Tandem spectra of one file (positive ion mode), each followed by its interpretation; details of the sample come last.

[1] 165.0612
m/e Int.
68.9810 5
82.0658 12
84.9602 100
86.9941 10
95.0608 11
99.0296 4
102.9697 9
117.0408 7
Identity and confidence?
No confident match or formula. tR 0.2 min.

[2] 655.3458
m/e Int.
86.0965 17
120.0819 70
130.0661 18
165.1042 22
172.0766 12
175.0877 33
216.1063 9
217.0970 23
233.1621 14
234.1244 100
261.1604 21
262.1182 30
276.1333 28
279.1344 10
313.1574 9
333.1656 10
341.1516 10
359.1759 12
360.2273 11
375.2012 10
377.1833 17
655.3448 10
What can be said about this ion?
Likely formula C33H46N6O8 ([M+H]+, ion C33H47N6O8+). Class: Carboxylic acids and derivatives. A better scan would help confirm this. Estimated probability 0.88. tR 4.3 min.
Annotated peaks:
655.3448: C33H47N6O8+ precursor
377.1833: C18H25N4O5+
359.1759: C23H23N2O2+
279.1344: C14H19N2O4+
262.1182: C11H14N6O2+•
261.1604: C15H21N2O2+
234.1244: C12H16N3O2+
233.1621: C9H21N4O3+
217.0970: C12H13N2O2+
175.0877: C10H11N2O+
172.0766: C11H10NO+
130.0661: C9H8N+
120.0819: C8H10N+
86.0965: C5H12N+
Possible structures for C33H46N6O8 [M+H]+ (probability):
CCC(C)C(NC(=O)C(NC(=O)C(CCC(N)=O)NC(=O)C(N)Cc1ccccc1)C(C)O)C(=O)NC(Cc1ccccc1)C(=O)O (in silico) 0.11
CC(C)CC(NC(=O)C(NC(=O)C(CCC(N)=O)NC(=O)C(N)Cc1ccccc1)C(C)O)C(=O)NC(Cc1ccccc1)C(=O)O (in silico) 0.07
other 0.82

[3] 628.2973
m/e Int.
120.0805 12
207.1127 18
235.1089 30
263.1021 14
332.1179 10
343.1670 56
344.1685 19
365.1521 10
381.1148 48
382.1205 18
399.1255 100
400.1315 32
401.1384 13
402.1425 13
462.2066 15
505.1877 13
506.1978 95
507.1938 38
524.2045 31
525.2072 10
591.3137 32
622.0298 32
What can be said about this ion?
Ion formula C31H42N5O9+; adduct and structure open. A better scan would help confirm this. tR 4.6 min.

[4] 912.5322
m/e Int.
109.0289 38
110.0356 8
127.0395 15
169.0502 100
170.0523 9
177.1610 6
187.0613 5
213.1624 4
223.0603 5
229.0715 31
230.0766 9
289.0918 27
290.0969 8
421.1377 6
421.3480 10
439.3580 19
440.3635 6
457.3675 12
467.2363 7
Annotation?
Likely formula C47H74O16 ([M+NH4]+, ion C47H78NO16+). Estimated probability 0.81. tR 6.5 min.
Annotated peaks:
467.2363: C35H31O+
457.3675: C30H49O3+
439.3580: C30H47O2+
421.3480: C30H45O+
289.0918: C12H17O8+
229.0715: C10H13O6+
223.0603: C11H11O5+
187.0613: C8H11O5+
169.0502: C8H9O4+
127.0395: C6H7O3+
109.0289: C6H5O2+

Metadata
Source: Acinonyx jubatus
MS platform: maXis
Health: healthy
Time: Day 10
Treatment: diet change to new meat diet
Material: feces
Method: C18 positive ESI maXis
Title: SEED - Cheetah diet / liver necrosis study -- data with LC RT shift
